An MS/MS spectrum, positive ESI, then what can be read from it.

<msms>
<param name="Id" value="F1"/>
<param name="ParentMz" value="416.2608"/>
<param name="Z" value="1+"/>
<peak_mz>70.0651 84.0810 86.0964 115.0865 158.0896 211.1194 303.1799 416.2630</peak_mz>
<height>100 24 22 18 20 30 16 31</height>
<label>"C4H8N+" "C5H10N+" "C5H12N+" "C5H11N2O+" "" "C9H15N4O2+" "C14H21N7O+•" "C17H34N7O5+ precursor"</label>
</msms>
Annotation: Likely formula C17H33N7O5 ([M+H]+, ion C17H34N7O5+). Elutes at 694 s. Collision energy 50.

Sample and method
Source: Escherichia coli
Mass spectrometer: Thermo Orbitrap Exploris 240
Material: culture supernatant
Treatment: untreated growth control
Time: 2 h
Strain: clinical isolate
Run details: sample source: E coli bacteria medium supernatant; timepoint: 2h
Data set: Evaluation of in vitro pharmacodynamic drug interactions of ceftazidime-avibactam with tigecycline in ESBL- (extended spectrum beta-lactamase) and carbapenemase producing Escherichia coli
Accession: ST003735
